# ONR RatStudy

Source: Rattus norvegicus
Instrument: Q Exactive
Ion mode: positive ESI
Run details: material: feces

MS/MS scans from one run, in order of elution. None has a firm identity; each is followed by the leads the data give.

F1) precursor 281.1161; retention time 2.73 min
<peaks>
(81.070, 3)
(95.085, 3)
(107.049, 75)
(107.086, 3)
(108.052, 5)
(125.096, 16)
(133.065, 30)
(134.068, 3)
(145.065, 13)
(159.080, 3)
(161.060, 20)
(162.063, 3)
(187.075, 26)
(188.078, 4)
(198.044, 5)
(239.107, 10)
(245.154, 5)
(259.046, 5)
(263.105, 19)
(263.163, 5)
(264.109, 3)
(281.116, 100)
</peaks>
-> The ion is C18H17O3+. Confidence 1.00.
Assigned peaks: 107.049: C7H7O+ loss of C11H10O2; 107.086: C8H11+ loss of C10H6O3; 133.065: C9H9O+ loss of C9H8O2; 145.065: C10H9O+ loss of C8H8O2; 159.080: C11H11O+ loss of C7H6O2; 161.060: C10H9O2+ loss of C8H8O; 187.075: C12H11O2+ loss of C6H6O; 239.107: C16H15O2+ loss of C2H2O; 263.105: C18H15O2+ loss of H2O; 281.116: precursor
Ranked candidates: Enterolactone, O=C1OCC(Cc2cccc(O)c2)C1Cc1cccc(O)c1 as [M+H-H2O]+: 24%; O=CC(=Cc1ccc(O)cc1)CC=Cc1ccc(O)cc1 as [M+H]+: 9%; not listed: 67%

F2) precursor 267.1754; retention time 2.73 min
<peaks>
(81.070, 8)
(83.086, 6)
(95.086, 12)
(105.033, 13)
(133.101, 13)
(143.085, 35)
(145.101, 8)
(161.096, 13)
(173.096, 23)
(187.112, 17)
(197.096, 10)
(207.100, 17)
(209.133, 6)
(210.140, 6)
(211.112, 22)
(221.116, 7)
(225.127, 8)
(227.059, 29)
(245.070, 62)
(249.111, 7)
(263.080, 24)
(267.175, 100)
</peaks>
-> Neutral losses: C3H6 to 225.127, C4H8 to 211.112. Fragments with one fitting formula: 145.101 C11H13+, 143.085 C11H11+, 95.086 C7H11+, 83.086 C6H11+, 81.070 C6H9+.

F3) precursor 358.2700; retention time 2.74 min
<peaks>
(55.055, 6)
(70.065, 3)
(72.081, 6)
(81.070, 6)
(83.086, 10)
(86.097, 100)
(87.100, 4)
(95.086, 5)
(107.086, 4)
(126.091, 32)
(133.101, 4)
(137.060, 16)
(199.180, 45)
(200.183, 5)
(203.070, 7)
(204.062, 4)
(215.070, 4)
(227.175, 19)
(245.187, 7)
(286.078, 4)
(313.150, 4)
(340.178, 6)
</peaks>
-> [M+H]+ of C18H35N3O4; a weak lead is Leu-Leu-Ile, CCC(C)C(NC(=O)C(CC(C)C)NC(=O)C(N)CC(C)C)C(=O)O or something close to it. Confidence 0.50.
Assigned peaks: 55.055: C4H7+; 72.081: C4H10N+; 81.070: C6H9+; 83.086: C6H11+; 86.097: C5H12N+; 95.086: C7H11+; 126.091: C7H12NO+; 137.060: C8H9O2+; 199.180: C11H23N2O+ loss of C7H13NO3; 227.175: C12H23N2O2+ loss of C6H13NO2; 245.187: C12H25N2O3+ loss of C6H11NO

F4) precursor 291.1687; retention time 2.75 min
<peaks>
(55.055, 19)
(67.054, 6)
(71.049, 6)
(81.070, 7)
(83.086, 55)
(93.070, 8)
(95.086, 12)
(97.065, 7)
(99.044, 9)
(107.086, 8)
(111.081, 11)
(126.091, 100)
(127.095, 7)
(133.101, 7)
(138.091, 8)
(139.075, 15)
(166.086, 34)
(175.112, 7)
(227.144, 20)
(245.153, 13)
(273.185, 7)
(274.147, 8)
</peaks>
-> Candidate ion formulas, none certain: C16H23N2O3+, score 0.15. Fragments with one fitting formula: 107.086 C8H11+, 95.086 C7H11+, 93.070 C7H9+, 83.086 C6H11+, 81.070 C6H9+, 67.054 C5H7+, 55.055 C4H7+.

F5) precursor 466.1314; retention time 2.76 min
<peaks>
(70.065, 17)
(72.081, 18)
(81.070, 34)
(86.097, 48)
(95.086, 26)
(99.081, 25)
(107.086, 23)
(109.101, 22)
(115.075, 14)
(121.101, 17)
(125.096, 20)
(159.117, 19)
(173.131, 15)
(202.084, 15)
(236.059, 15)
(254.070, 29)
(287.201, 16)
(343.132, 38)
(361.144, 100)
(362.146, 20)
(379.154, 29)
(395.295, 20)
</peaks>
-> Candidate ion formulas, none certain: C25H24NO6S+, score 0.14. Fragments with one fitting formula: 159.117 C12H15+, 109.101 C8H13+, 107.086 C8H11+, 95.086 C7H11+, 86.097 C5H12N+, 81.070 C6H9+, 72.081 C4H10N+, 70.065 C4H8N+. Possible markers: 86.097 (leucine or isoleucine immonium), 70.065 (proline immonium).

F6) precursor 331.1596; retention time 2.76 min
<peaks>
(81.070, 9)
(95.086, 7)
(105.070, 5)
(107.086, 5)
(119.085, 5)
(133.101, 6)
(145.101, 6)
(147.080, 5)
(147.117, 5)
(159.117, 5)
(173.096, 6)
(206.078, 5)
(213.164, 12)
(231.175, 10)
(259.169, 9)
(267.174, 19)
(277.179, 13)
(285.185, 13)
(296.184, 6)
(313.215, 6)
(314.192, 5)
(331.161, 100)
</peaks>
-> Fragments with one fitting formula: 159.117 C12H15+, 147.117 C11H15+, 145.101 C11H13+, 119.085 C9H11+, 107.086 C8H11+, 105.070 C8H9+, 95.086 C7H11+, 81.070 C6H9+.

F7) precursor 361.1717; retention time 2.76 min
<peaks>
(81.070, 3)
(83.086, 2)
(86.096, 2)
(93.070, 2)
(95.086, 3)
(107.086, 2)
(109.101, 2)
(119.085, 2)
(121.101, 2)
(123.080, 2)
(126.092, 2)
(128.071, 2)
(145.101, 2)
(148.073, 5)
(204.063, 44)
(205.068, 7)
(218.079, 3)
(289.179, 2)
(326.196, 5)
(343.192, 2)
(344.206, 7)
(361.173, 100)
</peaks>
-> Fragments with one fitting formula: 107.086 C8H11+, 95.086 C7H11+, 81.070 C6H9+.

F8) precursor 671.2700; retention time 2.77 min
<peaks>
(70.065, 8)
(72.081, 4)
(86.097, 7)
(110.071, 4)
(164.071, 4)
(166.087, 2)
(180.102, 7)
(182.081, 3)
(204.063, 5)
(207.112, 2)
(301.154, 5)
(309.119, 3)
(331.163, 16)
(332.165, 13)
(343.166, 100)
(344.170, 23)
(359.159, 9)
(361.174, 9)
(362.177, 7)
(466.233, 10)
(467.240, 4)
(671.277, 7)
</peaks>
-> Fragments with one fitting formula: 86.097 C5H12N+, 70.065 C4H8N+.

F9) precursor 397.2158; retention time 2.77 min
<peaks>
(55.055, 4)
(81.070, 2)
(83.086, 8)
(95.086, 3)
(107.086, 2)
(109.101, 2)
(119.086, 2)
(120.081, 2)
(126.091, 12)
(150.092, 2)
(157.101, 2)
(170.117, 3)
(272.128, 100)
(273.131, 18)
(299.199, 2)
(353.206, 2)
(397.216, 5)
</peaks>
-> Ion formula probably C23H29N2O4+. Confidence 0.75.
Assigned peaks: 83.086: C6H11+; 126.091: C7H12NO+; 272.128: C16H18NO3+ loss of C7H11NO; 397.216: precursor

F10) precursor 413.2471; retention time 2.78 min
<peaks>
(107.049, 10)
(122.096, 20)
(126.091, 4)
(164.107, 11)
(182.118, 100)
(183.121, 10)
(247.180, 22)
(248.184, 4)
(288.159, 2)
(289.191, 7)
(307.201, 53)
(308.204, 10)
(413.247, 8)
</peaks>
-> Ion formula probably C24H33N2O4+. Confidence 0.79.
Assigned peaks: 107.049: C7H7O+; 122.096: C8H12N+; 126.091: C7H12NO+; 164.107: C10H14NO+; 182.118: C10H16NO2+; 247.180: C15H23N2O+ loss of C9H10O3; 289.191: C17H25N2O2+ loss of C7H8O2; 307.201: C17H27N2O3+ loss of C7H6O; 413.247: precursor

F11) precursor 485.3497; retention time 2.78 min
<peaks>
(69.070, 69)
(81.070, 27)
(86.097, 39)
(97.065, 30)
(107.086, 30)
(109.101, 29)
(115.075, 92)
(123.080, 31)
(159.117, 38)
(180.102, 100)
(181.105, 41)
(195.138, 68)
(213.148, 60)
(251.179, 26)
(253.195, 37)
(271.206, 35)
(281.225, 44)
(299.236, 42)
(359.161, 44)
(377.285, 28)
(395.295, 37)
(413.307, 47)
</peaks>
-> Fragments with one fitting formula: 159.117 C12H15+, 109.101 C8H13+, 107.086 C8H11+, 86.097 C5H12N+, 81.070 C6H9+, 69.070 C5H9+. Possible markers: 86.097 (leucine or isoleucine immonium).

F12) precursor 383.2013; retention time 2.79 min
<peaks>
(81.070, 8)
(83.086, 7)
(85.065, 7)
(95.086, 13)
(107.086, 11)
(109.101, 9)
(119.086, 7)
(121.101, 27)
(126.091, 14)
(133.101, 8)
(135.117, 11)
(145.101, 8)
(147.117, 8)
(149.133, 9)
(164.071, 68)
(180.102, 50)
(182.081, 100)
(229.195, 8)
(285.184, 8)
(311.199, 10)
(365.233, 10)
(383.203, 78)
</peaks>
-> Ion formula probably C16H27N6O5+. This spectrum alone may not be enough to confirm it. Confidence 0.61.
Assigned peaks: 81.070: C6H9+; 83.086: C6H11+; 85.065: C5H9O+; 95.086: C7H11+; 107.086: C8H11+; 109.101: C8H13+; 119.086: C9H11+; 126.091: C7H12NO+; 135.117: C10H15+; 145.101: C11H13+; 147.117: C11H15+; 149.133: C11H17+; 164.071: C9H10NO2+; 180.102: C10H14NO2+; 182.081: C9H12NO3+; 285.184: C15H21N6+ loss of CH6O5; 383.203: precursor

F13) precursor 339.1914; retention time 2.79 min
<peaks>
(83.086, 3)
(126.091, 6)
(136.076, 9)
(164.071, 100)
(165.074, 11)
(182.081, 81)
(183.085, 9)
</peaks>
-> Ion formula probably C20H28NaO3+. Another ion of the same compound would help confirm this. Some main peaks are unassigned, so the spectrum may be mixed.

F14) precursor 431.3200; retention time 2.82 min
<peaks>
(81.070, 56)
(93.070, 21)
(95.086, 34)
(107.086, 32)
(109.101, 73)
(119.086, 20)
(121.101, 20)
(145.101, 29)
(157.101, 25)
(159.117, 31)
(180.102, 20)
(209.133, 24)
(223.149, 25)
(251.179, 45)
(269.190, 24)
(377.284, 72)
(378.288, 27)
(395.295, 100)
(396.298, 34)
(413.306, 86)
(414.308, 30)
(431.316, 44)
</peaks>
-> Fragments with one fitting formula: 159.117 C12H15+, 157.101 C12H13+, 145.101 C11H13+, 119.086 C9H11+, 109.101 C8H13+, 107.086 C8H11+, 95.086 C7H11+, 93.070 C7H9+, 81.070 C6H9+.

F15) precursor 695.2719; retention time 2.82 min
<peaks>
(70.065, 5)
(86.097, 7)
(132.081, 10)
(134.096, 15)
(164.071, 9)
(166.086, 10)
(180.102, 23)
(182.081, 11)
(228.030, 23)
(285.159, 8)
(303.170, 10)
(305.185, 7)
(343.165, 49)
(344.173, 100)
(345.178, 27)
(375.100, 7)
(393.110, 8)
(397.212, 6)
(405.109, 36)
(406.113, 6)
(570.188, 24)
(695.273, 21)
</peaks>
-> Ion formula probably C37H43O13+. Another ion of the same compound would help confirm this. Some main peaks are unassigned, so the spectrum may be mixed.

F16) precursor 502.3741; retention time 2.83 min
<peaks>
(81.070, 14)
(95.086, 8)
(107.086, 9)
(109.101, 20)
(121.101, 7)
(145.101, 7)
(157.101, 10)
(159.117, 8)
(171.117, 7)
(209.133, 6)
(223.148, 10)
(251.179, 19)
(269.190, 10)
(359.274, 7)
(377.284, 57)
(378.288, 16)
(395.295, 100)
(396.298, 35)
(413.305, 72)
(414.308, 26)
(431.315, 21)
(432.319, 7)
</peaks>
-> The ion is C27H52NO7+.

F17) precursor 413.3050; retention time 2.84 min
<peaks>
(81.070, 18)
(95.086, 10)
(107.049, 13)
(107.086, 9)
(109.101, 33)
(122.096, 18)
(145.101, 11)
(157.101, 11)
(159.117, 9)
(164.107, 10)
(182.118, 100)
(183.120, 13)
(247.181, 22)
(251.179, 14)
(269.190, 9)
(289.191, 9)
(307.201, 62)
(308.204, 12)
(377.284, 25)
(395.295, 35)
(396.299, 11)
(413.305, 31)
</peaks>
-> Likely formula C27H44O5 ([M+H-2H2O]+, ion C27H41O3+).

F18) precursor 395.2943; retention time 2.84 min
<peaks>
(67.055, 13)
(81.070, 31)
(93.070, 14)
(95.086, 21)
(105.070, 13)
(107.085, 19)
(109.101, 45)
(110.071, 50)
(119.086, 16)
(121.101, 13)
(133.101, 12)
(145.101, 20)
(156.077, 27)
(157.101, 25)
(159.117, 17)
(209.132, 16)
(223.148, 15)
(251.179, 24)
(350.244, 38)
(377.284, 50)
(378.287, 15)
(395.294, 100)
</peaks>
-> The ion is C27H39O2+. Class: Steroids and steroid derivatives. Confidence 0.99.
Assigned peaks: 67.055: C5H7+; 81.070: C6H9+; 93.070: C7H9+; 95.086: C7H11+; 105.070: C8H9+; 107.085: C8H11+; 109.101: C8H13+; 119.086: C9H11+; 145.101: C11H13+; 157.101: C12H13+; 159.117: C12H15+; 209.132: C16H17+ loss of C11H22O2; 223.148: C17H19+ loss of C10H20O2; 251.179: C19H23+ loss of C8H16O2; 377.284: C27H37O+ loss of H2O; 395.294: precursor

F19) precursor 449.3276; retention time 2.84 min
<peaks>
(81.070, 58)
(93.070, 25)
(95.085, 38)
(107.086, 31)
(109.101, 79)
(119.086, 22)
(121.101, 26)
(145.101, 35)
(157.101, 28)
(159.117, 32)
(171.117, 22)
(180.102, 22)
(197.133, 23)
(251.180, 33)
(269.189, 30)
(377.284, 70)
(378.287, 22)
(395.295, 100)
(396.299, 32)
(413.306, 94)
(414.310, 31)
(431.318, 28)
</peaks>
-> Neutral losses: H2O to 431.318, 2 H2O to 413.306, 3 H2O to 395.295. Fragments with one fitting formula: 171.117 C13H15+, 159.117 C12H15+, 157.101 C12H13+, 145.101 C11H13+, 119.086 C9H11+, 109.101 C8H13+, 107.086 C8H11+, 95.085 C7H11+, 93.070 C7H9+, 81.070 C6H9+.

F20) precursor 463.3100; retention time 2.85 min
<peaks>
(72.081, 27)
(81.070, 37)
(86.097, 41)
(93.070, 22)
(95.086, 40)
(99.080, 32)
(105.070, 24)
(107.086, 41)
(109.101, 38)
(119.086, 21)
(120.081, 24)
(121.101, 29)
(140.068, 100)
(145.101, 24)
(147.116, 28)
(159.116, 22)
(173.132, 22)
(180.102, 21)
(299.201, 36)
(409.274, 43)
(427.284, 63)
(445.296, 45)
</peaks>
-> Fragments with one fitting formula: 173.132 C13H17+, 159.116 C12H15+, 145.101 C11H13+, 120.081 C8H10N+, 119.086 C9H11+, 109.101 C8H13+, 107.086 C8H11+, 105.070 C8H9+, 95.086 C7H11+, 93.070 C7H9+, 86.097 C5H12N+, 81.070 C6H9+, 72.081 C4H10N+. Possible markers: 120.081 (phenylalanine immonium), 86.097 (leucine or isoleucine immonium).

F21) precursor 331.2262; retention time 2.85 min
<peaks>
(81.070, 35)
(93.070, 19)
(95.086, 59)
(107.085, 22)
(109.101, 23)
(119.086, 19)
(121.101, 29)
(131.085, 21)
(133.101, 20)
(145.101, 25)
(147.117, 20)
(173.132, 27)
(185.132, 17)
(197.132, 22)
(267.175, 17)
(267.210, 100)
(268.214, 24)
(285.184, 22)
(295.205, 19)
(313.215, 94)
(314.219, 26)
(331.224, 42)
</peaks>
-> Neutral losses: H2O to 313.215, 2 H2O to 295.205, C2H6O to 285.184, CH2O2 + H2O to 267.210. Fragments with one fitting formula: 173.132 C13H17+, 147.117 C11H15+, 145.101 C11H13+, 131.085 C10H11+, 119.086 C9H11+, 109.101 C8H13+, 107.085 C8H11+, 95.086 C7H11+, 93.070 C7H9+, 81.070 C6H9+.

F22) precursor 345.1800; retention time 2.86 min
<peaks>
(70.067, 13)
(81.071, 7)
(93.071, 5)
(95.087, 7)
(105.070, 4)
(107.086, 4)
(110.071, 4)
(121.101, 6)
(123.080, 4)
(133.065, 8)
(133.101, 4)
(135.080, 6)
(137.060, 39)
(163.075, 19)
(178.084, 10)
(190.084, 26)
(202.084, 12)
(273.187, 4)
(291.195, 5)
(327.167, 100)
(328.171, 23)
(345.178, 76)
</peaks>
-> Fragments with one fitting formula: 95.087 C7H11+.
